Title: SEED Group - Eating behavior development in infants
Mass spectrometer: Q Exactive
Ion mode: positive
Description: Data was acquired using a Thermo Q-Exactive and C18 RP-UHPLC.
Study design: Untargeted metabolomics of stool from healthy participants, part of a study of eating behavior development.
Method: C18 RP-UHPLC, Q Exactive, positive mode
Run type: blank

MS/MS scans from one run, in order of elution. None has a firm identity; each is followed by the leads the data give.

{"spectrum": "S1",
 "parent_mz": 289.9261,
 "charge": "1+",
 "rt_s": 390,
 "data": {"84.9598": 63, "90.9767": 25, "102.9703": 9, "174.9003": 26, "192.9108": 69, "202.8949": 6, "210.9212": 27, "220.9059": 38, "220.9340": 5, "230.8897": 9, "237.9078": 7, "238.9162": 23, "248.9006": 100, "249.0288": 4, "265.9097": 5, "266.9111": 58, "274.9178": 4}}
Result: Likely inorganic or metal-containing ion.

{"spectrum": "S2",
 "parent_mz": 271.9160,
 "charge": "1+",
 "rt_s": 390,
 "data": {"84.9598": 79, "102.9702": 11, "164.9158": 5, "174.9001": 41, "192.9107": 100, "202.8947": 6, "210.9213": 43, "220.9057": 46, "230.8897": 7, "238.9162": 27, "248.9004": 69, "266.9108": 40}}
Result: Likely inorganic or metal-containing ion.

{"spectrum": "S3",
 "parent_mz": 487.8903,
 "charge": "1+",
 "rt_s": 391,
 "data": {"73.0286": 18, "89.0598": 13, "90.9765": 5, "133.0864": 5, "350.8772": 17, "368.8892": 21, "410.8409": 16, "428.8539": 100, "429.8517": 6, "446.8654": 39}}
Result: Likely inorganic or metal-containing ion.

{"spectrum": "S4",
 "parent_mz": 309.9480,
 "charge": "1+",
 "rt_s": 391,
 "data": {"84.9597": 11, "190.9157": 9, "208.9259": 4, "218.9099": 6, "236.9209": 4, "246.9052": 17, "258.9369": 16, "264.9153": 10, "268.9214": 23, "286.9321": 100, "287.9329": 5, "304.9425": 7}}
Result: Likely inorganic or metal-containing ion.

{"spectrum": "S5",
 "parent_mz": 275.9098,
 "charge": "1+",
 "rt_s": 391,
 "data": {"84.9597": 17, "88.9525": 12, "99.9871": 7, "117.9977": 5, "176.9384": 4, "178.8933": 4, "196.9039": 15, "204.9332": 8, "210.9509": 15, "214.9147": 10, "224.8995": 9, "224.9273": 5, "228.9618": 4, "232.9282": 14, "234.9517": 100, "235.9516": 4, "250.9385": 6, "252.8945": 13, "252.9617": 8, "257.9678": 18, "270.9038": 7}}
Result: Likely inorganic or metal-containing ion.

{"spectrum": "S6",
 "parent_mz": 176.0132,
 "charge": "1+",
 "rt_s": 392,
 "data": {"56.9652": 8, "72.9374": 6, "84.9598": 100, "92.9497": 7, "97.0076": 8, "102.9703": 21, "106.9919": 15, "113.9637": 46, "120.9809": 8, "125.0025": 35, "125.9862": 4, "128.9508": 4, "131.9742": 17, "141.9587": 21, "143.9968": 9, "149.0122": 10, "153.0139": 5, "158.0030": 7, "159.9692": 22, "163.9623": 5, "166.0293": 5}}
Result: Likely inorganic or metal-containing ion.

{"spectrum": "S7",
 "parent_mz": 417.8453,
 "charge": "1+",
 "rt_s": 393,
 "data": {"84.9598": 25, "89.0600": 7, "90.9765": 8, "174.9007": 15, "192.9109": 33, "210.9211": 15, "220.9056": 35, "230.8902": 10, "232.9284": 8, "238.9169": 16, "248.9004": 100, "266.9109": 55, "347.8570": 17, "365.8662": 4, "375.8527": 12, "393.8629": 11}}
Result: Likely inorganic or metal-containing ion.

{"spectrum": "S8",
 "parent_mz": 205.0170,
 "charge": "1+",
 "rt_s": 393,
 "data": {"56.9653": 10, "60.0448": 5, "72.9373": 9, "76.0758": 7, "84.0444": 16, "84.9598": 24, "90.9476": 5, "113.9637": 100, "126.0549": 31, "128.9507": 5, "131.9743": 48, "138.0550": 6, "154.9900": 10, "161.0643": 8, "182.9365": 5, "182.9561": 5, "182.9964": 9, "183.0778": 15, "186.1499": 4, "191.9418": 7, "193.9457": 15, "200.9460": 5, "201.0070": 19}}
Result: Probably not a sample metabolite as such: iron adduct ion, FeC7H9N4+.
